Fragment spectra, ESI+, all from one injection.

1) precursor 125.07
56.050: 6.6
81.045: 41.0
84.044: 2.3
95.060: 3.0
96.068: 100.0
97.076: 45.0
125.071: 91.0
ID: Low-mass fragments fit 97.076 C5H9N2+, 81.045 C4H5N2+, 56.050 C3H6N+. Observed at 10.4 min.

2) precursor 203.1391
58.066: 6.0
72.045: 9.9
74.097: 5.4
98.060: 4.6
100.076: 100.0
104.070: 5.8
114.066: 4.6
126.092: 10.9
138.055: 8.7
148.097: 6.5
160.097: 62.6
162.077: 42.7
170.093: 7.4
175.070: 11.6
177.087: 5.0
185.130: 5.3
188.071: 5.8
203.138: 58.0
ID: Low-mass fragments fit 160.097 C7H14NO3+, 148.097 C6H14NO3+, 126.092 C7H12NO+, 104.070 C4H10NO2+, 100.076 C5H10NO+, 74.097 C4H12N+, 72.045 C3H6NO+, 58.066 C3H8N+. Observed at 10.4 min.

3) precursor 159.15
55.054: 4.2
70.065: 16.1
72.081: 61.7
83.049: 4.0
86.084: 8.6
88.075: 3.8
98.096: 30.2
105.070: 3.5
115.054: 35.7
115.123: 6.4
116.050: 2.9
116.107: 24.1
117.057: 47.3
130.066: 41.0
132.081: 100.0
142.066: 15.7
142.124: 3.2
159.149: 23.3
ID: Low-mass fragments fit 116.107 C6H14NO+, 115.123 C6H15N2+, 98.096 C6H12N+, 72.081 C4H10N+, 70.065 C4H8N+. Observed at 10.5 min.

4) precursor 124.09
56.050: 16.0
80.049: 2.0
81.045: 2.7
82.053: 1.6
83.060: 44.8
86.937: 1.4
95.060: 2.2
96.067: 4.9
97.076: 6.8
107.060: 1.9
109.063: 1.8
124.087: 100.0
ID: No confident match or formula. Observed at 10.5 min.

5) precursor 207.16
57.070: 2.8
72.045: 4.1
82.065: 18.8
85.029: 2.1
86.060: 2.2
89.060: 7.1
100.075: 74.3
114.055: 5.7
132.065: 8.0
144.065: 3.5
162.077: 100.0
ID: Low-mass fragments fit 89.060 C4H9O2+, 82.065 C5H8N+. Observed at 10.5 min.

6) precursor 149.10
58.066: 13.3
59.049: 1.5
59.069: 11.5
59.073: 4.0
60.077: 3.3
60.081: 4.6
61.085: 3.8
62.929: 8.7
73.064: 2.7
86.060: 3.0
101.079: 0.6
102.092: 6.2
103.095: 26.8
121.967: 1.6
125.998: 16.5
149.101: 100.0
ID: The ion is C6H14NO3+. The selected precursor is its M+1 isotope peak. Observed at 10.5 min.

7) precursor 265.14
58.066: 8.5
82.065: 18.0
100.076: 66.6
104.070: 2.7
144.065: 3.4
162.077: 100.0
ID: Low-mass fragments fit 162.077 C6H12NO4+, 100.076 C5H10NO+, 82.065 C5H8N+, 58.066 C3H8N+. Observed at 10.5 min.

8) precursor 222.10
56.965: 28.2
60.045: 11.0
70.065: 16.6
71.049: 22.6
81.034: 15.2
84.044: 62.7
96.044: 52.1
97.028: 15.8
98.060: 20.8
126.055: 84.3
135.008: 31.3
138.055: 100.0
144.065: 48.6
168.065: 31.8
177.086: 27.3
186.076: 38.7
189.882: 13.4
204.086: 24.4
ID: Low-mass fragments fit 168.065 C8H10NO3+, 98.060 C5H8NO+, 84.044 C4H6NO+, 71.049 C4H7O+, 70.065 C4H8N+, 60.045 C2H6NO+. Observed at 10.5 min.

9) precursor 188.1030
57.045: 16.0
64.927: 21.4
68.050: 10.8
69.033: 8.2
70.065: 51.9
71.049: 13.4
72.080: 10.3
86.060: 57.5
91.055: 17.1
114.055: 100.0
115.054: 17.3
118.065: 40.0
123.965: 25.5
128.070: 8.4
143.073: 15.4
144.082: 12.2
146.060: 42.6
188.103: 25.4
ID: Low-mass fragments fit 114.055 C5H8NO2+, 91.055 C7H7+, 86.060 C4H8NO+, 72.080 C4H10N+, 71.049 C4H7O+, 70.065 C4H8N+, 69.033 C4H5O+, 68.050 C4H6N+, 57.045 C2H5N2+. Observed at 10.6 min.

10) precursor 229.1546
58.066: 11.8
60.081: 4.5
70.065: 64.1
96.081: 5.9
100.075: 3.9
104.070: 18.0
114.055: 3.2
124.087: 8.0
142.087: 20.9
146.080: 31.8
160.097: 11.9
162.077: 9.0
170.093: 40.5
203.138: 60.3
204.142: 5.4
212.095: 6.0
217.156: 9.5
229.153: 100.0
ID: Low-mass fragments fit 170.093 C7H12N3O2+, 160.097 C7H14NO3+, 142.087 C7H12NO2+, 104.070 C4H10NO2+, 100.075 C5H10NO+, 96.081 C6H10N+, 70.065 C4H8N+, 60.081 C3H10N+, 58.066 C3H8N+. Observed at 10.6 min.

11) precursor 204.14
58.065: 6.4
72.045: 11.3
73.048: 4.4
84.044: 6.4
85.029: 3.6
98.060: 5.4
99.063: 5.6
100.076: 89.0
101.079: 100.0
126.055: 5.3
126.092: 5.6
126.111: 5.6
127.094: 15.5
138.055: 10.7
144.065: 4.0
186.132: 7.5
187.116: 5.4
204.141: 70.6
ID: Low-mass fragments fit 126.092 C7H12NO+, 100.076 C5H10NO+, 98.060 C5H8NO+, 84.044 C4H6NO+, 72.045 C3H6NO+, 58.065 C3H8N+. Observed at 10.6 min.

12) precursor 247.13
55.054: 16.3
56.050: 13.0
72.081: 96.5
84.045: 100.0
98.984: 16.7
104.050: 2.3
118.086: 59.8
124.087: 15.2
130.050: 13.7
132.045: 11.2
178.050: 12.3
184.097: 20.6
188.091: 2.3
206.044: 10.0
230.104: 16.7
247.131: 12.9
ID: Low-mass fragments fit 130.050 C5H8NO3+, 124.087 C6H10N3+, 118.086 C5H12NO2+, 84.045 C4H6NO+, 72.081 C4H10N+, 56.050 C3H6N+, 55.054 C4H7+. Observed at 10.6 min.

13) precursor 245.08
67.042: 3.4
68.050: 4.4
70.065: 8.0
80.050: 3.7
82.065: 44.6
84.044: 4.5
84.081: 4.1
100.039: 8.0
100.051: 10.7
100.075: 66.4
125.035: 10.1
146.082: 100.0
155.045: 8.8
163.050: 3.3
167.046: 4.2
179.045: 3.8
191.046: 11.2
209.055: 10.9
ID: Low-mass fragments fit 125.035 C5H5N2O2+, 100.075 C5H10NO+, 100.051 C3H6N3O+, 100.039 C4H6NO2+, 82.065 C5H8N+, 70.065 C4H8N+. Observed at 10.7 min.

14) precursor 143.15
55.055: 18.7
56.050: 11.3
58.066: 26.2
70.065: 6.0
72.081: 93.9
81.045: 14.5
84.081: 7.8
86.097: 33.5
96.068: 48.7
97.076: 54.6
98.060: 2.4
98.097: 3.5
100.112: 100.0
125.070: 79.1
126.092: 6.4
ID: The ion at 72.081 would be the monomer if this is a proton-bound dimer. Observed at 10.7 min.

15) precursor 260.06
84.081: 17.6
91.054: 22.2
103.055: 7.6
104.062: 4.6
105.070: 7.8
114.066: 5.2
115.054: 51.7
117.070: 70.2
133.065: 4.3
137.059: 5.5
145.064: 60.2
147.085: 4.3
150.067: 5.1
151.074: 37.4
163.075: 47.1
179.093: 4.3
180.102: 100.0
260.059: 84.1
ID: Low-mass fragments fit 117.070 C9H9+, 115.054 C9H7+, 105.070 C8H9+, 103.055 C8H7+, 91.054 C7H7+, 84.081 C5H10N+. Observed at 10.7 min.

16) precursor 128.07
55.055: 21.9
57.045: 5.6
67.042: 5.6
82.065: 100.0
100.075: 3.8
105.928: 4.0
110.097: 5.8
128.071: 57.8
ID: Low-mass fragments fit 82.065 C5H8N+, 57.045 C2H5N2+, 55.055 C4H7+. Observed at 10.7 min.

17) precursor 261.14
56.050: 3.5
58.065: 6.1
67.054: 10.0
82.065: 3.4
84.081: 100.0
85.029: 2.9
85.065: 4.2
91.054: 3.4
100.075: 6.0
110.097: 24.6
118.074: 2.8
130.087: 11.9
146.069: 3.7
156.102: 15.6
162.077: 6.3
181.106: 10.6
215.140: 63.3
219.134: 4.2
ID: Low-mass fragments fit 130.087 C6H12NO2+, 110.097 C7H12N+, 84.081 C5H10N+, 67.054 C5H7+, 58.065 C3H8N+. Observed at 10.7 min.

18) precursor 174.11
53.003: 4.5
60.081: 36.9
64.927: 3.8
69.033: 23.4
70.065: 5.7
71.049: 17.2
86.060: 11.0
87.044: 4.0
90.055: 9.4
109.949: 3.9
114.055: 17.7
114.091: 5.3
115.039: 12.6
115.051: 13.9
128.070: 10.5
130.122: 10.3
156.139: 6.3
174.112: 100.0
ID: Low-mass fragments fit 115.051 C4H7N2O2+, 114.055 C5H8NO2+, 60.081 C3H10N+. Observed at 10.7 min.

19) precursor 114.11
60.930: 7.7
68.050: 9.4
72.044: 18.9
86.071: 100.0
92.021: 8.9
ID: No annotation. Observed at 10.7 min.

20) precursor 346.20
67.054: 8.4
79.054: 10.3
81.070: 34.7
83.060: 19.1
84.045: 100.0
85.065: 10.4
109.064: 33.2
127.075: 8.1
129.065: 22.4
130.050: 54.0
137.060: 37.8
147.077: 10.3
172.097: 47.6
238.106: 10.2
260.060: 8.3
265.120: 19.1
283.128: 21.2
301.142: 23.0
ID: Low-mass fragments fit 172.097 C8H14NO3+, 130.050 C5H8NO3+, 129.065 C5H9N2O2+, 127.075 C7H11O2+, 85.065 C5H9O+, 84.045 C4H6NO+, 83.060 C4H7N2+, 81.070 C6H9+, 79.054 C6H7+, 67.054 C5H7+. Observed at 10.7 min.

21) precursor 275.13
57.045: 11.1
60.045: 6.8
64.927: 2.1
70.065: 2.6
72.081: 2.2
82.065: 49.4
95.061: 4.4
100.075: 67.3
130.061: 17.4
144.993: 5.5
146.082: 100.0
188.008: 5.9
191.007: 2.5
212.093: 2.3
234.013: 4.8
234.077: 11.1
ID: Low-mass fragments fit 82.065 C5H8N+, 60.045 C2H6NO+, 57.045 C2H5N2+. Observed at 10.7 min.

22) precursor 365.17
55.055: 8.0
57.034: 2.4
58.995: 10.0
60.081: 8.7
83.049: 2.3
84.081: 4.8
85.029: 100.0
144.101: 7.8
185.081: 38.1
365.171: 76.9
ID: Low-mass fragments fit 85.029 C4H5O2+, 60.081 C3H10N+, 55.055 C4H7+. Observed at 10.8 min.

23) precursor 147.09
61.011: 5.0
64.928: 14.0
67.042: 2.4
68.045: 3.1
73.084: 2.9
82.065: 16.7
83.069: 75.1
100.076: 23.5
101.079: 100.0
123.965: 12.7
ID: Low-mass fragments fit 100.076 C5H10NO+, 82.065 C5H8N+. Observed at 10.8 min.

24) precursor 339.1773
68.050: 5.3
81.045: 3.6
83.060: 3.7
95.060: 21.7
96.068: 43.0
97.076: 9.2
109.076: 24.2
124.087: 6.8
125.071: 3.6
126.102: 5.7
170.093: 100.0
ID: The ion at 170.093 would be the monomer if this is a proton-bound dimer. Low-mass fragments fit 170.093 C7H12N3O2+, 126.102 C6H12N3+, 124.087 C6H10N3+, 109.076 C6H9N2+, 97.076 C5H9N2+, 95.060 C5H7N2+, 68.050 C4H6N+. Observed at 10.8 min.

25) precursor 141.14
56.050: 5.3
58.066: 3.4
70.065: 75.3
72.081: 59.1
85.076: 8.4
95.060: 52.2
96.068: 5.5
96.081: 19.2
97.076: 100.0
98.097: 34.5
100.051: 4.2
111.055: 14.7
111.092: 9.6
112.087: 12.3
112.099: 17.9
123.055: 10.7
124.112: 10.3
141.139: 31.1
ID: Low-mass fragments fit 124.112 C8H14N+, 111.092 C6H11N2+, 98.097 C6H12N+, 97.076 C5H9N2+, 96.081 C6H10N+, 85.076 C4H9N2+, 72.081 C4H10N+, 70.065 C4H8N+, 56.050 C3H6N+. Observed at 10.8 min.

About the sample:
Sample origin: Homo sapiens
Mass spectrometer: Q Exactive
Study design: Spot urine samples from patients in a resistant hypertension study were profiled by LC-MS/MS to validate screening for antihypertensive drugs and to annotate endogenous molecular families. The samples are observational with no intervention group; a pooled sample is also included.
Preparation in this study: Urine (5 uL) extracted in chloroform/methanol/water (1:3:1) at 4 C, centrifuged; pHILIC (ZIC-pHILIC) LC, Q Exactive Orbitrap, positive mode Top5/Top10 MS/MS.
Material: urine
Smoking: ExSmoker
Method: pHILIC, Q Exactive, positive mode MS/MS
Extract: chloroform/methanol/water (1:3:1)
Clinical group: resistant hypertension patients
Title: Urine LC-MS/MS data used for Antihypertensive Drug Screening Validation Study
